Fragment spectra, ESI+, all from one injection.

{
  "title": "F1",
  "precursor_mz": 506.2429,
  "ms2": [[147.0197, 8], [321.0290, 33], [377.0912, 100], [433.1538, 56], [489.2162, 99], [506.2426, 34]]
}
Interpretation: Likely formula C23H38O7P2 ([M+NH4]+, ion C23H42NO7P2+). It comes off at 127 s.
Candidates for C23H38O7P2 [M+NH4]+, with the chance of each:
CC(C)(C)c1cc(C(C)(C)C)c(OP2OCC3(CO2)COP(=O)(O)OC3)c(C(C)(C)C)c1 (in silico), p=0.18
other, p=0.82
Peak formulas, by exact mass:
506.2426 = C23H42NO7P2+ (precursor)
489.2162 = C23H39O7P2+ loss of NH3
433.1538 = C19H31O7P2+ loss of C4H11N
377.0912 = C15H23O7P2+ loss of C8H19N
321.0290 = C11H15O7P2+ loss of C12H27N
147.0197 = C5H8O3P+

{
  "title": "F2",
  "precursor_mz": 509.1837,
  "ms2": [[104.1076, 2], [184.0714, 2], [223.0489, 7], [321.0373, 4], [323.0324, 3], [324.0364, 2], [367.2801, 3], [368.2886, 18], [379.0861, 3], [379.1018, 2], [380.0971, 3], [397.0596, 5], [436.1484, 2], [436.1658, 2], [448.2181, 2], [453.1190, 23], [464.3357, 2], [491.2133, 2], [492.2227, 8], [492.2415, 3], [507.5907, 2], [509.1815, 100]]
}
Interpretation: Precursor loses C4H8 to 453.1190. Small ions: 104.1076 C5H14NO+. Formula: undetermined. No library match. It comes off at 127 s.

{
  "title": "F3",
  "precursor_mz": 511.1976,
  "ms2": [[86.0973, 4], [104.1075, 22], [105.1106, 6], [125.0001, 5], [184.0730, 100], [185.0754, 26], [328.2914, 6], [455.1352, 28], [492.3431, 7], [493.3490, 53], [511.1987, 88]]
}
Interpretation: Precursor loses C4H8 to 455.1352. Small ions: 104.1075 C5H14NO+. Commonly read as 104.1075 (choline), though other structures fit. Formula: undetermined. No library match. It comes off at 128 s.

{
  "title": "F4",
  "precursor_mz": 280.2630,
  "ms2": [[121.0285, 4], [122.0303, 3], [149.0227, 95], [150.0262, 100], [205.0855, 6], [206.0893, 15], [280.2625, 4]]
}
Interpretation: Tentative composition C18H34NO+. Another ion of the same compound would help confirm this. Much of the strong signal is not assigned to this ion. It comes off at 129 s.

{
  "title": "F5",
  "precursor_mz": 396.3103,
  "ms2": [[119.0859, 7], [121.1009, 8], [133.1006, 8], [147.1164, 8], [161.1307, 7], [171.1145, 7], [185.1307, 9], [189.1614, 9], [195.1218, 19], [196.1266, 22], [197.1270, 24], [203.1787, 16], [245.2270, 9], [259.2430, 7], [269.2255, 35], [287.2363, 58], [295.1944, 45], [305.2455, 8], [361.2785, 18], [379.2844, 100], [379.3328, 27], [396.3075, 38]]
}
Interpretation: Tentatively the lipid MG 20:4 (C23H38O4, [M+NH4]+). It comes off at 129 s.
Peak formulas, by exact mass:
396.3075 = C23H42NO4+ (precursor)
379.2844 = C23H39O4+ loss of NH3
305.2455 = C20H33O2+ loss of C3H9NO2
287.2363 = C20H31O+ loss of C3H11NO3
269.2255 = C20H29+ loss of C3H13NO4
259.2430 = C19H31+ loss of C4H11NO4
245.2270 = C18H29+ loss of C5H13NO4
203.1787 = C15H23+ loss of C8H19NO4
147.1164 = C11H15+
133.1006 = C10H13+
121.1009 = C9H13+
119.0859 = C9H11+

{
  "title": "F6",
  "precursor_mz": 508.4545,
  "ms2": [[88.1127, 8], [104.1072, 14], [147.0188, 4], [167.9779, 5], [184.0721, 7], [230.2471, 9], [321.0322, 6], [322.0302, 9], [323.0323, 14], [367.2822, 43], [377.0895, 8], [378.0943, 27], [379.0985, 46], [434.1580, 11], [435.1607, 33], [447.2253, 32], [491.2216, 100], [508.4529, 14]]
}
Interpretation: Small ions: 104.1072 C5H14NO+, 88.1127 C5H14N+. Formula: undetermined. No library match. It comes off at 130 s.

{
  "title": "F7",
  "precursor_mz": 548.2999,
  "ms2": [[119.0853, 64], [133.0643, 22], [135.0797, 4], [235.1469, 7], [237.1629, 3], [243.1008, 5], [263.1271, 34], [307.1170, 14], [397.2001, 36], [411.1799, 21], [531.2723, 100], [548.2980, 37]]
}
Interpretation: Likely formula C33H38O6 ([M+NH4]+, ion C33H42NO6+). It comes off at 130 s.
Peak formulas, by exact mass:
548.2980 = C33H42NO6+ (precursor)
531.2723 = C33H39O6+ loss of NH3
411.1799 = C24H27O6+ loss of C9H15N
397.2001 = C24H29O5+ loss of C9H13NO
307.1170 = C16H19O6+
263.1271 = C15H19O4+
243.1008 = C15H15O3+
235.1469 = C18H19+
133.0643 = C9H9O+
119.0853 = C9H11+

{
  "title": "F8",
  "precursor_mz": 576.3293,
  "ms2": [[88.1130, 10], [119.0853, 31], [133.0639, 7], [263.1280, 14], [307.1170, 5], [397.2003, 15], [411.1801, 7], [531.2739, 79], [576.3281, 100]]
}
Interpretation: Small ions: 119.0853 C9H11+, 88.1130 C5H14N+. Formula: undetermined. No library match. It comes off at 130 s.

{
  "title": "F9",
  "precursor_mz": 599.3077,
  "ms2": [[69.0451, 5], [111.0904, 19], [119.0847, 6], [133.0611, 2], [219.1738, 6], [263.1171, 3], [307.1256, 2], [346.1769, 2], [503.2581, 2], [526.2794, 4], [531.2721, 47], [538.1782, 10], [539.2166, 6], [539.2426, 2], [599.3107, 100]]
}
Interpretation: Small ions: 119.0847 C9H11+, 69.0451 C3H5N2+. Formula: undetermined. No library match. It comes off at 131 s.

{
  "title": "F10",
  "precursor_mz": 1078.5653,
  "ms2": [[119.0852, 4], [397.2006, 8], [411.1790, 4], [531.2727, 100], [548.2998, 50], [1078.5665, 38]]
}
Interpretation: Tentative composition C66H80NO12+. Another ion of the same compound would help confirm this. Much of the strong signal is not assigned to this ion. It comes off at 131 s.

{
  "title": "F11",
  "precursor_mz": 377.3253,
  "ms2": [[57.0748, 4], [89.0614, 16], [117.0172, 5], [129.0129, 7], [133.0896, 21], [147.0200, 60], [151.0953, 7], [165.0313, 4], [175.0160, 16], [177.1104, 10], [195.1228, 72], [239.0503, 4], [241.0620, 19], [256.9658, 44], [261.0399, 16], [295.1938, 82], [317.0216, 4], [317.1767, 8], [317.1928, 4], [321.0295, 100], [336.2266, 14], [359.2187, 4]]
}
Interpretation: Tentative composition C21H45O5+. It comes off at 132 s.

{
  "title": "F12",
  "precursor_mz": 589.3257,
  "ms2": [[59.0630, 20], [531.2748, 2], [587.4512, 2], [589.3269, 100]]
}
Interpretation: Tentative composition C35H45N2O6+. Another ion of the same compound would help confirm this. It comes off at 136 s.

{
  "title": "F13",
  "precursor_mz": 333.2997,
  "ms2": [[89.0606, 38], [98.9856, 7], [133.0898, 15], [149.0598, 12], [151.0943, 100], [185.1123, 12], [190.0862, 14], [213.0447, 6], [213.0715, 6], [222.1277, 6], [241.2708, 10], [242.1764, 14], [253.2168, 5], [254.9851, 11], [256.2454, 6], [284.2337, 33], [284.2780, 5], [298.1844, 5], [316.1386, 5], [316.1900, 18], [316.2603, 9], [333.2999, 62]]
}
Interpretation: Tentative composition C19H41O4+. It comes off at 137 s.

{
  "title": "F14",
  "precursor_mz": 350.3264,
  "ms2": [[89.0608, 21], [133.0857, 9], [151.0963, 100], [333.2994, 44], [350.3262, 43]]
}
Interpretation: Tentatively 2-[2-(2-tridecoxyethoxy)ethoxy]ethanol, CCCCCCCCCCCCCOCCOCCOCCO or a related isomer (C19H40O4, [M+NH4]+). It comes off at 138 s.
Candidates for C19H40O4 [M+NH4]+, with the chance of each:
2-[2-(2-tridecoxyethoxy)ethoxy]ethanol, CCCCCCCCCCCCCOCCOCCOCCO, p=0.51
other, p=0.49
Peak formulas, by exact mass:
350.3262 = C19H44NO4+ (precursor)
333.2994 = C19H41O4+ loss of NH3
151.0963 = C6H15O4+ loss of C13H29N

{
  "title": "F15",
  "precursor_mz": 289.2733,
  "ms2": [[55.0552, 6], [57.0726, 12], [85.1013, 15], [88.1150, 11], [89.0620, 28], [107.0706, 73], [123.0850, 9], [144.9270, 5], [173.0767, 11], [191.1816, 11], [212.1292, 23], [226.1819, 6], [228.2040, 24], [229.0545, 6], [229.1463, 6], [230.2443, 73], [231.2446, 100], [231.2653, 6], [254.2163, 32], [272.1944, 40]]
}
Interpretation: Tentative composition C17H37O3+. A better scan would help confirm this. It comes off at 142 s.

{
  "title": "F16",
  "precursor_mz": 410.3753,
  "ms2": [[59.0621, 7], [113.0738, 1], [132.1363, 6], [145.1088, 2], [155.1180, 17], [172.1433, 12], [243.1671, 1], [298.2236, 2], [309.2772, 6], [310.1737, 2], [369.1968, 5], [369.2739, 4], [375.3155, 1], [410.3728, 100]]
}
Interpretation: Small ions: 172.1433 C8H18N3O+, 155.1180 C8H15N2O+. Formula: undetermined. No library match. It comes off at 142 s.

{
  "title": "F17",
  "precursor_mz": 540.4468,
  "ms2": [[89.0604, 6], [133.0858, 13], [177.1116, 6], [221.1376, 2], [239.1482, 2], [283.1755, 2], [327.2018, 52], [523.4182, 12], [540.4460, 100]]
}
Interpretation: Likely formula C28H58O8 ([M+NH4]+, ion C28H62NO8+). It comes off at 143 s.
Candidates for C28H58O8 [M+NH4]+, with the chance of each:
CCCCCCCCCCCCCCOCCOCCOCCOCCOCCOCCOCCO, p=0.26
CCCCCCCCCCCCC(C)OCCOCCOCCOCCOCCOCCOCCO (in silico), p=0.06
other, p=0.68
Peak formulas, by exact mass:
540.4460 = C28H62NO8+ (precursor)
523.4182 = C28H59O8+ loss of NH3
327.2018 = C14H31O8+
283.1755 = C12H27O7+

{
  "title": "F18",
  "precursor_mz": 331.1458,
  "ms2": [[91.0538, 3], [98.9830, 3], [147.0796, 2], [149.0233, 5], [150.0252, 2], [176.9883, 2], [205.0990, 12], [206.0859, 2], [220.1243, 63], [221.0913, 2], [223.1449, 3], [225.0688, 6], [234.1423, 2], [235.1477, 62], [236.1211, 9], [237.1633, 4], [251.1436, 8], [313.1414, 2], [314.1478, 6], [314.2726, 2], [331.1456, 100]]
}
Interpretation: Formula candidates: C18H20FN2O3+ (71% of fragment height). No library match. It comes off at 145 s.

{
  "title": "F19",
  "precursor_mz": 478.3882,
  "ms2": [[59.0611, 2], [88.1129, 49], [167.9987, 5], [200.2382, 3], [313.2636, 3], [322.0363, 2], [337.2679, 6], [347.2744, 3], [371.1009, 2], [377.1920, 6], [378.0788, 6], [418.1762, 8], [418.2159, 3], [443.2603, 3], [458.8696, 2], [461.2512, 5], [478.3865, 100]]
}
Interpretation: Tentative composition C29H52NO4+. It comes off at 146 s.
Peak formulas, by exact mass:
478.3865 = C29H52NO4+ (precursor)
347.2744 = C26H35+ loss of C3H17NO4
200.2382 = C13H30N+
88.1129 = C5H14N+

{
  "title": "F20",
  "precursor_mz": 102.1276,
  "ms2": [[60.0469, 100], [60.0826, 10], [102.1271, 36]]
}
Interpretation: Tentative composition C6H16N+. Much of the strong signal is not assigned to this ion. It comes off at 147 s.

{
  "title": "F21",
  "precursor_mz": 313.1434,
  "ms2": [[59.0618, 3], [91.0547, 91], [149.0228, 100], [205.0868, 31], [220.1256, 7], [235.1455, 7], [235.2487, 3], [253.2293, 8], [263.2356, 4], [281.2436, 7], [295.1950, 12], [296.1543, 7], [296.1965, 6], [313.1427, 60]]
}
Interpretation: Formula candidates: C19H21O4+ (48% of fragment height). If right, neutral C19H20O4, [M+H]+. Under C19H21O4+: peaks explained: 205.0868 C12H13O3+, 149.0228 C8H5O3+, 91.0547 C7H7+. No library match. It comes off at 147 s.

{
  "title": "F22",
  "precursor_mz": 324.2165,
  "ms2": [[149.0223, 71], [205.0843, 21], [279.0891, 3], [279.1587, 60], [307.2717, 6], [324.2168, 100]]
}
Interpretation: Ion formula C18H30NO4+; adduct and structure open. A better scan would help confirm this. It comes off at 150 s.
Peak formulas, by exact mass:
324.2168 = C18H30NO4+ (precursor)
279.1587 = C16H23O4+ loss of C2H7N
149.0223 = C8H5O3+ loss of C10H25NO

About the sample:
Organism or sample type: Mus musculus
Material: sciatic nerve
Time: 16 weeks of age
Strain: C57BL/6
Treatment: high-fat diet plus streptozotocin
Dataset: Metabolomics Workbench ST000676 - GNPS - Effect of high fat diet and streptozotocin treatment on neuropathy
